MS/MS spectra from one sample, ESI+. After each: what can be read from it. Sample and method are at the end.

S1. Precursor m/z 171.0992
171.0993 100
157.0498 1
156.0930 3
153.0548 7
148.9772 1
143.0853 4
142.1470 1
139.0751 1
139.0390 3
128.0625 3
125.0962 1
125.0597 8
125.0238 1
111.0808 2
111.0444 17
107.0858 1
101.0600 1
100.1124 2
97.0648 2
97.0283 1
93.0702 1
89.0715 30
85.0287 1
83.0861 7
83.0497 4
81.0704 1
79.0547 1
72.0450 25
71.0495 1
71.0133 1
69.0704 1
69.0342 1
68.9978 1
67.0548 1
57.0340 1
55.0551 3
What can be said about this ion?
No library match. Formula: undetermined. Fragments with one fitting formula: 125.0597 C7H9O2+, 111.0444 C6H7O2+, 97.0648 C6H9O+. RT 141 s.

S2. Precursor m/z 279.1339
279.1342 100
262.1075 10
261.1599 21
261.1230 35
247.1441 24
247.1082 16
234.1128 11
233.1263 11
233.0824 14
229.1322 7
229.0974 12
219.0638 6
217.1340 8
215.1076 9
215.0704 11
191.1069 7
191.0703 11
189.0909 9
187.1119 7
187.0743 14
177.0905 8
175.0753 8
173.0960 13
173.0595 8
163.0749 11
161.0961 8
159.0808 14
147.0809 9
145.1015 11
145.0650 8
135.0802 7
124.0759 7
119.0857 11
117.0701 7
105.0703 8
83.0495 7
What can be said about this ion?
Best ion formula, uncertain: C14H19N2O4+. RT 141 s.
Peak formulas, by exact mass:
279.1342 = C14H19N2O4+ (precursor)
262.1075 = C14H16NO4+ (loss of NH3)
247.1082 = C13H15N2O3+ (loss of CH4O)
234.1128 = C13H16NO3+ (loss of CH3NO)
233.0824 = C13H13O4+ (loss of CH6N2)
229.0974 = C13H13N2O2+ (loss of CH6O2)
217.1340 = C13H17N2O+ (loss of CH2O3)
215.0704 = C13H11O3+ (loss of CH8N2O)
191.1069 = C12H15O2+ (loss of C2H4N2O2)
191.0703 = C11H11O3+ (loss of C3H8N2O)
189.0909 = C12H13O2+ (loss of C2H6N2O2)
187.1119 = C13H15O+ (loss of CH4N2O3)
175.0753 = C11H11O2+
173.0960 = C12H13O+
173.0595 = C11H9O2+
163.0749 = C10H11O2+
161.0961 = C11H13O+
159.0808 = C11H11O+
147.0809 = C10H11O+
145.1015 = C11H13+
145.0650 = C10H9O+
135.0802 = C9H11O+
124.0759 = C7H10NO+
119.0857 = C9H11+
117.0701 = C9H9+
105.0703 = C8H9+
83.0495 = C5H7O+

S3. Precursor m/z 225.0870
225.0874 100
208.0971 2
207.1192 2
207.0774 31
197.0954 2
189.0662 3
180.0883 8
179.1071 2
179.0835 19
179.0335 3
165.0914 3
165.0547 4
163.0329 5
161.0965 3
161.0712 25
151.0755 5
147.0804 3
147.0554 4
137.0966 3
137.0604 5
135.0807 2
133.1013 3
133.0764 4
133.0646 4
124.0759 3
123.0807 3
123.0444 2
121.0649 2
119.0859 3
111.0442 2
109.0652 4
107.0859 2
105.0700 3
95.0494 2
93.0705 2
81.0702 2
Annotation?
C10H13N2O4+; most likely C10H12N2O4 as [M+H]+. No structure assigned. RT 141 s.
Peak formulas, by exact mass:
225.0874 = C10H13N2O4+ (precursor)
207.0774 = C10H11N2O3+ (loss of H2O)
189.0662 = C10H9N2O2+ (loss of 2 H2O)
179.0335 = C9H7O4+ (loss of CH6N2)
165.0547 = C9H9O3+ (loss of CH4N2O)
161.0712 = C9H9N2O+ (loss of CH2O2 + H2O)
151.0755 = C9H11O2+ (loss of CH2N2O2)
147.0554 = C8H7N2O+ (loss of C2H6O3)
137.0966 = C9H13O+ (loss of CN2O3)
137.0604 = C8H9O2+ (loss of C2H4N2O2)
135.0807 = C9H11O+ (loss of CH2N2O3)
133.0764 = C8H9N2+ (loss of C2H4O4)
133.0646 = C9H9O+ (loss of CH4N2O3)
124.0759 = C7H10NO+
123.0807 = C8H11O+
123.0444 = C7H7O2+
121.0649 = C8H9O+
119.0859 = C9H11+
111.0442 = C6H7O2+
109.0652 = C7H9O+
107.0859 = C8H11+
105.0700 = C8H9+
95.0494 = C6H7O+
93.0705 = C7H9+
81.0702 = C6H9+

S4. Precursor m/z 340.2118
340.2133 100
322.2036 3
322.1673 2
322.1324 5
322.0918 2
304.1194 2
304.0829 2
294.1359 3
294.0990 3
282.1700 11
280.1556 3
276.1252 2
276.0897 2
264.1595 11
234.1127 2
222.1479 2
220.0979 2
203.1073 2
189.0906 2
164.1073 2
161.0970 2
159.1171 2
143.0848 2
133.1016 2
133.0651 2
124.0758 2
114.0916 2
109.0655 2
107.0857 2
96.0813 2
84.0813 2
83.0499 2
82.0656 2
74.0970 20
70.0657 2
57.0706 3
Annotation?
Best ion formula, uncertain: C18H30NO5+. RT 142 s.
Peak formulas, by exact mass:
340.2133 = C18H30NO5+ (precursor)
282.1700 = C15H24NO4+ (loss of C3H6O)
280.1556 = C15H22NO4+ (loss of C3H8O)
264.1595 = C15H22NO3+ (loss of C3H8O2)
164.1073 = C10H14NO+
161.0970 = C11H13O+
159.1171 = C12H15+
133.1016 = C10H13+
133.0651 = C9H9O+
124.0758 = C7H10NO+
114.0916 = C6H12NO+
109.0655 = C7H9O+
107.0857 = C8H11+
96.0813 = C6H10N+
84.0813 = C5H10N+
83.0499 = C5H7O+
82.0656 = C5H8N+
74.0970 = C4H12N+
70.0657 = C4H8N+
57.0706 = C4H9+

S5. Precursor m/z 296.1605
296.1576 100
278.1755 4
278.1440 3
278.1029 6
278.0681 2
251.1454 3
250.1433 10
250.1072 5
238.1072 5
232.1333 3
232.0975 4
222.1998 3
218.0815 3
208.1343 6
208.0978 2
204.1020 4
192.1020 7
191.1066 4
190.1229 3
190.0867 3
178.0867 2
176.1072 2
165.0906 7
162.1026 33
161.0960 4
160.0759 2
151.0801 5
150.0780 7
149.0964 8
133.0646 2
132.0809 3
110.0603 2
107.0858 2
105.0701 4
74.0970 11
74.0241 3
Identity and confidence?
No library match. Formula: undetermined. Fragments with one fitting formula: 162.1026 C9H12N3+, 160.0759 C10H10NO+, 150.0780 C6H8N5+, 149.0964 C10H13O+, 132.0809 C9H10N+, 110.0603 C6H8NO+, 107.0858 C8H11+, 105.0701 C8H9+, 74.0970 C4H12N+, 74.0241 C2H4NO2+. RT 143 s.

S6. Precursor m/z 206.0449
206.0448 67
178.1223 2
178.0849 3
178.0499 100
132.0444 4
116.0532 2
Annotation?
[M+H]+ of C10H7NO4; best candidate, uncertain: xanthurenic acid, O=C(O)c1cc(O)c2cccc(O)c2n1. Class: Quinolines and derivatives. RT 143 s.
Peak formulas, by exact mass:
206.0448 = C10H8NO4+ (precursor)
178.0499 = C9H8NO3+ (loss of CO)
132.0444 = C8H6NO+ (loss of C2H2O3)
Possible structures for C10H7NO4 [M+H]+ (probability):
xanthurenic acid, O=C(O)c1cc(O)c2cccc(O)c2n1 58%
6-hydroxykynurenic acid, O=C(O)c1cc(=O)c2cc(O)ccc2[nH]1 5%
none of these 37%

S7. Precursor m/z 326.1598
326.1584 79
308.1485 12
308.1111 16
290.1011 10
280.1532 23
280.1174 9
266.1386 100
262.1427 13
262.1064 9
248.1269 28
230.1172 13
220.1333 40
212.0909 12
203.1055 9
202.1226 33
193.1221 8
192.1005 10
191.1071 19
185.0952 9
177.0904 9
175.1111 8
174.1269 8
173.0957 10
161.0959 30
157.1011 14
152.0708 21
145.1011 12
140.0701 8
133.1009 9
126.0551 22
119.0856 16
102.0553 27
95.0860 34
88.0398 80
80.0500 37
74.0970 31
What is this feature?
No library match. Formula: undetermined. Neutral losses: C2H4O2 to 266.1386. Fragments with one fitting formula: 152.0708 C8H10NO2+, 126.0551 C6H8NO2+, 119.0856 C9H11+, 102.0553 C4H8NO2+, 95.0860 C7H11+, 88.0398 C3H6NO2+, 80.0500 C5H6N+, 74.0970 C4H12N+. RT 143 s.

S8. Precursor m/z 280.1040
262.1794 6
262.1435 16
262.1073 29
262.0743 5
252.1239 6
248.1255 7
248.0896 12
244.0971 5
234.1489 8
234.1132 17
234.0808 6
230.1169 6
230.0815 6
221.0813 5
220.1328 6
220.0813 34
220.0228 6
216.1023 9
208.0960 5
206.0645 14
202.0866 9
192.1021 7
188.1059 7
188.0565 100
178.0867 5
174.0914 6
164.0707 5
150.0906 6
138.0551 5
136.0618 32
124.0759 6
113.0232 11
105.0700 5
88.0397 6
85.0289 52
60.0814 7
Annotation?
C11H14N5O4+; most likely C11H13N5O4 as [M+H]+. No structure assigned. RT 145 s.
Peak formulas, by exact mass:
188.0565 = C8H6N5O+ (loss of C3H8O3)
164.0707 = C9H10NO2+
138.0551 = C7H8NO2+
124.0759 = C7H10NO+
113.0232 = C5H5O3+
105.0700 = C8H9+
88.0397 = C3H6NO2+
85.0289 = C4H5O2+
60.0814 = C3H10N+

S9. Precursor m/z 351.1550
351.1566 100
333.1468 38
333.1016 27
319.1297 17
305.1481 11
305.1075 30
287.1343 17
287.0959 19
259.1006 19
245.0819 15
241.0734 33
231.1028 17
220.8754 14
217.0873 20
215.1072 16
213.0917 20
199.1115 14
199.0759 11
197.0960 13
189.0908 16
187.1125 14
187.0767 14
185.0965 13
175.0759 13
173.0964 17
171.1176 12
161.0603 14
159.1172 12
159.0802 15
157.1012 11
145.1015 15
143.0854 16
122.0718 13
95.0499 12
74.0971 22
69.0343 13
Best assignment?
Best ion formula, uncertain: C17H23N2O6+. RT 146 s.
Peak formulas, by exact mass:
351.1566 = C17H23N2O6+ (precursor)
319.1297 = C16H19N2O5+ (loss of CH4O)
245.0819 = C14H13O4+
241.0734 = C14H11NO3+•
231.1028 = C14H15O3+
217.0873 = C13H13O3+
215.1072 = C14H15O2+
213.0917 = C14H13O2+
199.1115 = C14H15O+
199.0759 = C13H11O2+
197.0960 = C14H13O+
189.0908 = C12H13O2+
187.1125 = C13H15O+
187.0767 = C12H11O2+
185.0965 = C13H13O+
175.0759 = C11H11O2+
173.0964 = C12H13O+
171.1176 = C13H15+
161.0603 = C10H9O2+
159.1172 = C12H15+
159.0802 = C11H11O+
157.1012 = C12H13+
145.1015 = C11H13+
143.0854 = C11H11+
95.0499 = C6H7O+
74.0971 = C4H12N+
69.0343 = C4H5O+

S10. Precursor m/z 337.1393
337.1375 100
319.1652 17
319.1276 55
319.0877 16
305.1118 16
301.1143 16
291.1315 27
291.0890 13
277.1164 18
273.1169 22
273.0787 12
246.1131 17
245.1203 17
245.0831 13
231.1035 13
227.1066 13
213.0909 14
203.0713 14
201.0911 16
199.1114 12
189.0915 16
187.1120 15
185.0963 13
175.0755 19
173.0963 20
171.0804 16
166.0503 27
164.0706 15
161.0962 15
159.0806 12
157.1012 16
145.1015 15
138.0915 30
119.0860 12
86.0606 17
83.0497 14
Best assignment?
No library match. Formula: undetermined. Fragments with one fitting formula: 173.0963 C12H13O+, 161.0962 C11H13O+, 159.0806 C11H11O+, 157.1012 C12H13+, 145.1015 C11H13+, 138.0915 C8H12NO+, 119.0860 C9H11+, 86.0606 C4H8NO+, 83.0497 C5H7O+. RT 147 s.

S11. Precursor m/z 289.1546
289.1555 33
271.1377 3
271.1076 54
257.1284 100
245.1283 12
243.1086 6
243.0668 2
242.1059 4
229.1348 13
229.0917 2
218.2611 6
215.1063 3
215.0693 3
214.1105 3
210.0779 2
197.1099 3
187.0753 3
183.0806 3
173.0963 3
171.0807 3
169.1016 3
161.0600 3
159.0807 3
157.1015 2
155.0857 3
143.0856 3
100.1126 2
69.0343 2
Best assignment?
[M+H]+ of C16H20N2O3; best candidate, uncertain: COC(=O)c1ccc(C)cc1C1=NC(C)(C(C)C)C(=O)N1. RT 147 s.
Peak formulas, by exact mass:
289.1555 = C16H21N2O3+ (precursor)
257.1284 = C15H17N2O2+ (loss of CH4O)
245.1283 = C14H17N2O2+ (loss of C2H4O)
229.1348 = C14H17N2O+ (loss of C2H4O2)
Possible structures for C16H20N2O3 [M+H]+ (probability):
COC(=O)c1ccc(C)cc1C1=NC(C)(C(C)C)C(=O)N1 58%
Imazamethabenz methyl (meta), COC(=O)c1cc(C)ccc1C1=NC(C)(C(C)C)C(=O)N1 16%
Rollipyrrole, C=CC1=C(C)C(=O)NC1(C=C1NC(=O)C(CC)=C1C)OC 6%
CCC1=C(C)C(=O)NC1=Cc1[nH]c(C)c(C(=O)OC)c1C 4%
none of these 16%

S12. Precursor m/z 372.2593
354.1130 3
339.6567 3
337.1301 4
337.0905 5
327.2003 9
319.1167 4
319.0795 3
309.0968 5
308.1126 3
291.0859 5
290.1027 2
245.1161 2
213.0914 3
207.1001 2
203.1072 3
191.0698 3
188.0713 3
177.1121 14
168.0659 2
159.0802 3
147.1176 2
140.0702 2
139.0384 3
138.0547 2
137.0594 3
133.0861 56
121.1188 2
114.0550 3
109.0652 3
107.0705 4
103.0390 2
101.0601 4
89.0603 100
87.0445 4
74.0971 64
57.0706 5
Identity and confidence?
The ion is C16H38NO8+. A better scan would help confirm this. RT 148 s.
Peak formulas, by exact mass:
177.1121 = C8H17O4+
133.0861 = C6H13O3+
101.0601 = C5H9O2+
89.0603 = C4H9O2+
87.0445 = C4H7O2+
57.0706 = C4H9+

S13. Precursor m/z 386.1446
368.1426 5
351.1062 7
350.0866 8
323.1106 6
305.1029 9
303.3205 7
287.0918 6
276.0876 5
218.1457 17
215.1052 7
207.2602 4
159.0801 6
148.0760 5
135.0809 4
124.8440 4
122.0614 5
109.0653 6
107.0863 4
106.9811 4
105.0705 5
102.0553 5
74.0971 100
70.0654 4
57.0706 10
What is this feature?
Best ion formula, uncertain: C17H24NO9+. A better scan would help confirm this. RT 149 s.
Peak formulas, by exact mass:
305.1029 = C16H17O6+ (loss of CH7NO3)
287.0918 = C16H15O5+ (loss of CH9NO4)
276.0876 = C14H14NO5+
159.0801 = C11H11O+
135.0809 = C9H11O+
109.0653 = C7H9O+
105.0705 = C8H9+
57.0706 = C4H9+

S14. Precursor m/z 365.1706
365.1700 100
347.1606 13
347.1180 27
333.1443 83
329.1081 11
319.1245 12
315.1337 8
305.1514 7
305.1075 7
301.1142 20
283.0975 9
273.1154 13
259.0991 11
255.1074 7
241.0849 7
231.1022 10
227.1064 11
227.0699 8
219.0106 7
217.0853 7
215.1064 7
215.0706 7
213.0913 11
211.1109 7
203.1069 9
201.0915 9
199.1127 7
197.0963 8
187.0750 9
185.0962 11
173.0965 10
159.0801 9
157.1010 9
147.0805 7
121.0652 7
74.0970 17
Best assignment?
Best ion formula, uncertain: C18H25N2O6+. A better scan would help confirm this. RT 150 s.

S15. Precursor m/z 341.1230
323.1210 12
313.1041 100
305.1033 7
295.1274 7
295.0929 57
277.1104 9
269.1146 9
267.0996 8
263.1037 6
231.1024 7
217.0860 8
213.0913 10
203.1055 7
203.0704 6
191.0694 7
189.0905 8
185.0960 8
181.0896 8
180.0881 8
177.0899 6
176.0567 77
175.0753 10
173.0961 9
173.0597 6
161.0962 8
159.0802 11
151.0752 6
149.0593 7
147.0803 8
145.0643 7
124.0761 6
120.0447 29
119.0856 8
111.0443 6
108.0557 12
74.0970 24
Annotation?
Best ion formula, uncertain: C16H21O8+. A better scan would help confirm this. Much of the strong signal is not assigned to this ion. RT 150 s.

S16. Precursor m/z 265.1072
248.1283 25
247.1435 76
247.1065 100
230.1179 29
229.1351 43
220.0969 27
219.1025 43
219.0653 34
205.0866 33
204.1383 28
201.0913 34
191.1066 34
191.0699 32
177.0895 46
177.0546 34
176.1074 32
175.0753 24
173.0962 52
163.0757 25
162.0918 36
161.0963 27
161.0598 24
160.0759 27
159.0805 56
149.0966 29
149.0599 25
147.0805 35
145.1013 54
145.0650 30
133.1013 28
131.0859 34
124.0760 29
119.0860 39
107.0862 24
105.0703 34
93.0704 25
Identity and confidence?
Best ion formula, uncertain: C14H17O5+. RT 150 s.
Peak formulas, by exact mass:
219.1025 = C13H15O3+ (loss of CH2O2)
219.0653 = C12H11O4+ (loss of C2H6O)
205.0866 = C12H13O3+ (loss of C2H4O2)
201.0913 = C13H13O2+ (loss of CH2O2 + H2O)
191.1066 = C12H15O2+ (loss of C2H2O3)
191.0699 = C11H11O3+ (loss of C3H6O2)
177.0546 = C10H9O3+ (loss of C4H8O2)
175.0753 = C11H11O2+ (loss of C3H6O3)
173.0962 = C12H13O+ (loss of C2H4O4)
163.0757 = C10H11O2+
161.0963 = C11H13O+
161.0598 = C10H9O2+
159.0805 = C11H11O+
149.0966 = C10H13O+
149.0599 = C9H9O2+
147.0805 = C10H11O+
145.1013 = C11H13+
145.0650 = C10H9O+
133.1013 = C10H13+
131.0859 = C10H11+
119.0860 = C9H11+
107.0862 = C8H11+
105.0703 = C8H9+
93.0704 = C7H9+

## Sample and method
Source given for the study: environmental samples
MS platform: Q Exactive HF
Preparation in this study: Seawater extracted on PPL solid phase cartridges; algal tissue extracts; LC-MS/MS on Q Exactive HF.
Water position: Mid_water
Extract: PPL solid phase extraction
Material: seawater dissolved organic matter
Setting: kelp forest site 2
Data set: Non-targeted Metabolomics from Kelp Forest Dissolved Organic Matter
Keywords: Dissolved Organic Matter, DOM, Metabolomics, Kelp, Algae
